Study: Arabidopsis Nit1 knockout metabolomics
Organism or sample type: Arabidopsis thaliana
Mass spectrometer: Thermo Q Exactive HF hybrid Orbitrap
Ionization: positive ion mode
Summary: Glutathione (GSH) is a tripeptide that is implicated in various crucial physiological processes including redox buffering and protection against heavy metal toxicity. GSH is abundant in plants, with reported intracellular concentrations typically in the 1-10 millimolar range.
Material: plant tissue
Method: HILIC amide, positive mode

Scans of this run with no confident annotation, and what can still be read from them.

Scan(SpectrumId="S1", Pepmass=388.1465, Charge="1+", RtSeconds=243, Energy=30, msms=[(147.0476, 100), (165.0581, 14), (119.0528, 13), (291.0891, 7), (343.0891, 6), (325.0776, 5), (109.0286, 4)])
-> Formula candidates: C14H30NO7S2+ (score 0.17, explains 86%). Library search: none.

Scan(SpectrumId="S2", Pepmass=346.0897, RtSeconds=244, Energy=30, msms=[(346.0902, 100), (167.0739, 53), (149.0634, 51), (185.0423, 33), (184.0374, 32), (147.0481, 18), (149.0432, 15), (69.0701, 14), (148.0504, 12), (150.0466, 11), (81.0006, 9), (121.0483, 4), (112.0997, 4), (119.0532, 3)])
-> Mass differences fit C6H10O5 to 184.0374. By mass alone: 148.0504 C7H6N3O+, 69.0701 C5H9+. Formula: undetermined. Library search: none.

Scan(SpectrumId="S3", Pepmass=274.0747, Charge="1+", RtSeconds=248, Energy=30, msms=[(112.0217, 100, "C5H6NS+"), (99.0919, 9), (85.0284, 3), (214.8393, 3), (274.0739, 2, "C11H16NO5S+ (precursor)")])
-> Best ion formula, uncertain: C11H16NO5S+. Estimated probability 0.54.

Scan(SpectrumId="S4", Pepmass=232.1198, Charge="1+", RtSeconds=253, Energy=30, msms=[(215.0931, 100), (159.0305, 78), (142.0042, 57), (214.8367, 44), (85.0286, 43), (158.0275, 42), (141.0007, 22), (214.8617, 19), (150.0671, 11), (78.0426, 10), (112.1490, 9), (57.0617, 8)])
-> Mass differences fit NH3 to 215.0931. By mass alone: 85.0286 C4H5O2+. Formula: undetermined. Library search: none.

Scan(SpectrumId="S5", Pepmass=184.0642, Charge="1+", RtSeconds=256, Energy=30, msms=[(184.0639, 100, "C5H14NO4S+ (precursor)"), (104.1071, 82, "C5H14NO+ (SO3 lost)"), (166.0500, 17), (86.0966, 3, "C5H12N+ (H2O4S lost)"), (148.0396, 3), (139.0753, 2)])
-> Best ion formula, uncertain: C5H14NO4S+. Class: Organic sulfuric acids and derivatives. Estimated probability 0.67.
Structure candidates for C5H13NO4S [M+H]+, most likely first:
27% choline sulfate, C[N+](C)(C)CCOS(=O)(=O)[O-]
9% CCCNCCOS(=O)(=O)O (in silico)
64% none of these

Scan(SpectrumId="S6", Pepmass=225.1124, Charge="1+", RtSeconds=259, Energy=30, msms=[(207.0659, 100), (161.0962, 85, "C11H13O+ (CH2O2 + H2O lost)"), (175.0392, 76), (147.0806, 42, "C10H11O+ (C2H6O3 lost)"), (189.0915, 37, "C12H13O2+ (2 H2O lost)"), (165.0912, 34, "C10H13O2+ (C2H4O2 lost)"), (119.0856, 25, "C9H11+"), (207.1023, 24, "C12H15O3+ (H2O lost)"), (179.1069, 22, "C11H15O2+ (CH2O2 lost)"), (133.1013, 21, "C10H13+ (C2H4O4 lost)"), (147.0446, 20, "C9H7O2+ (C3H10O2 lost)"), (119.0494, 19, "C8H7O+"), (225.1124, 17, "C12H17O4+ (precursor)"), (192.0420, 15), (105.0700, 13, "C8H9+"), (91.0543, 12, "C7H7+"), (99.0442, 12, "C5H7O2+"), (183.0653, 11, "C9H11O4+ (C3H6 lost)"), (143.0856, 11, "C11H11+ (CH6O4 lost)"), (161.0710, 10), (71.0494, 9, "C4H7O+"), (111.0444, 9, "C6H7O2+"), (125.0597, 8, "C7H9O2+"), (207.1379, 8), (123.0440, 8, "C7H7O2+"), (117.0698, 8, "C9H9+"), (97.0653, 8, "C6H9O+"), (179.0824, 5)])
-> The ion is C12H17O4+. A better scan would help confirm this. Estimated probability 0.97. The spectrum may be mixed.

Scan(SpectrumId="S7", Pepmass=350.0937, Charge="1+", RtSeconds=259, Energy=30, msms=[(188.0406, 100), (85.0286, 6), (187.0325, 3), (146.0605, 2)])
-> Mass differences fit C6H10O5 to 188.0406. By mass alone: 85.0286 C4H5O2+. Formula: undetermined. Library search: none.

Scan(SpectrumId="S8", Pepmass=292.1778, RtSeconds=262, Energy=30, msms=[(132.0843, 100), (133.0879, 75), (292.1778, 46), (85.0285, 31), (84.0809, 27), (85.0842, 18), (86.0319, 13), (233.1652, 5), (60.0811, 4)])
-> Likely formula C13H26N2O3S ([M+H]+, ion C13H27N2O3S+). Class: Carboxylic acids and derivatives. The selected precursor is its M+1 isotope peak. Estimated probability 0.84.
